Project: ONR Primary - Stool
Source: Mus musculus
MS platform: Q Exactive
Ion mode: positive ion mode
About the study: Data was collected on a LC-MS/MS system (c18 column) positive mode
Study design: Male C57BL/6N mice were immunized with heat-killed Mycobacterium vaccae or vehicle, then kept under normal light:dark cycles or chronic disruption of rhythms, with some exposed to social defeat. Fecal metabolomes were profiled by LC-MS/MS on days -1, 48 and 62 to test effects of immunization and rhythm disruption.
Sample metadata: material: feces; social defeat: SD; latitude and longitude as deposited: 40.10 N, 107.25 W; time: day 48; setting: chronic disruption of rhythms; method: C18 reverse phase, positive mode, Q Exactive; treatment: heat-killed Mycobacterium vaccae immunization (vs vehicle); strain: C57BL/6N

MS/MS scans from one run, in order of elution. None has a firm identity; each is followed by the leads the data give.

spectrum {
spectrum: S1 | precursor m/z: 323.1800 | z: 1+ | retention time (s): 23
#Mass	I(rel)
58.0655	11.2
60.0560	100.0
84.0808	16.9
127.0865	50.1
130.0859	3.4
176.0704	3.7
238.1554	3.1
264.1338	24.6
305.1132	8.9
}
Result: Low-mass fragments fit 127.0865 C6H11N2O+, 84.0808 C5H10N+, 58.0655 C3H8N+. Commonly read as 84.0808 (lysine or pipecolate immonium), though other structures fit.

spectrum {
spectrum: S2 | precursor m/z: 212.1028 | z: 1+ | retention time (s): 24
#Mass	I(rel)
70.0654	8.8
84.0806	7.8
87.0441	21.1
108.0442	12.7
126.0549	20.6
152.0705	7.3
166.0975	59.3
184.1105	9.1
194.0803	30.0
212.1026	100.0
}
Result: Neutral losses: CH2O2 to 166.0975. Best ion formula, uncertain: C9H14N3O3+. Confidence 0.78.

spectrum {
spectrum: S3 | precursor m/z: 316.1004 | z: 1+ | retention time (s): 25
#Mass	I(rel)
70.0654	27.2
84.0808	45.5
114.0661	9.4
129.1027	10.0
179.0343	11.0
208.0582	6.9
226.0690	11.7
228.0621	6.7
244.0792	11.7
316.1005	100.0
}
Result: Fragments: 84.0808 C5H10N+, 70.0654 C4H8N+. Likely N-Acetylmuramic Acid, CC(=O)NC1C(O)OC(CO)C(O)C1OC(C)C(=O)O (C11H19NO8, [M+Na]+). Likely class: Organooxygen compounds. Confidence 0.73.
Ranked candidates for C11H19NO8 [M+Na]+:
- N-Acetylmuramic Acid, CC(=O)NC1C(O)OC(CO)C(O)C1OC(C)C(=O)O: 84%
- something else: 16%

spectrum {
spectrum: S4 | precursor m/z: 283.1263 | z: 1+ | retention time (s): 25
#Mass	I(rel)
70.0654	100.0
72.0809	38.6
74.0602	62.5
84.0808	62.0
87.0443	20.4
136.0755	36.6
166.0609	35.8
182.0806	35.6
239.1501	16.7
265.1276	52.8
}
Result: Low-mass fragments fit 87.0443 C4H7O2+, 84.0808 C5H10N+, 74.0602 C3H8NO+, 72.0809 C4H10N+, 70.0654 C4H8N+. Commonly read as 84.0808 (lysine or pipecolate immonium), 70.0654 (proline immonium), though other structures fit.

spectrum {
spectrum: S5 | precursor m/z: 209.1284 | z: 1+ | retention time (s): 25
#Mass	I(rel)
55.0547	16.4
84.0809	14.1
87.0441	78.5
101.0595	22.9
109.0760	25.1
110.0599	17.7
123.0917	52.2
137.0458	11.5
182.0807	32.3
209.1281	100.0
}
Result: Fragments: 123.0917 C7H11N2+, 109.0760 C6H9N2+, 87.0441 C4H7O2+. Best ion formula, uncertain: C11H17N2O2+. Confidence 0.78.

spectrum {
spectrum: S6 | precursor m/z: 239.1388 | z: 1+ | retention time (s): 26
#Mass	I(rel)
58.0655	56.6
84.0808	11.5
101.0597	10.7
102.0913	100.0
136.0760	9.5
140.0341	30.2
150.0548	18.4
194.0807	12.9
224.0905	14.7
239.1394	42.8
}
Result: Neutral losses: C2H7N to 194.0807. Likely formula C12H18N2O3 ([M+H]+, ion C12H19N2O3+). This scan alone may not settle the call. Confidence 0.84.

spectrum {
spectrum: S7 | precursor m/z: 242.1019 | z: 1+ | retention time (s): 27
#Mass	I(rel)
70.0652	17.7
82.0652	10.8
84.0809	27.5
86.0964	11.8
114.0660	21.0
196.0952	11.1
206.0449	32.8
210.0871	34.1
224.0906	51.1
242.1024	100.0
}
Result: Neutral losses: H2O to 224.0906. Likely formula C11H15NO5 ([M+H]+, ion C11H16NO5+). Confidence 0.79.

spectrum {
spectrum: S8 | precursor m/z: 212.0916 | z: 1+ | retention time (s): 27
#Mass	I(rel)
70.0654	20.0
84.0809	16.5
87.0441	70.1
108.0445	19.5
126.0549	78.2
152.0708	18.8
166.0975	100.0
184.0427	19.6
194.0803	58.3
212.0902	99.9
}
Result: Neutral losses: H2O to 194.0803, C2H4O2 to 152.0708. Likely formula C10H13NO4 ([M+H]+, ion C10H14NO4+). Confidence 0.78.
Ranked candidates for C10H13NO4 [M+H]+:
- 4-[2-formyl-5-(hydroxymethyl)pyrrol-1-yl]butanoic acid, O=Cc1ccc(CO)n1CCCC(=O)O: 14%
- something else: 86%
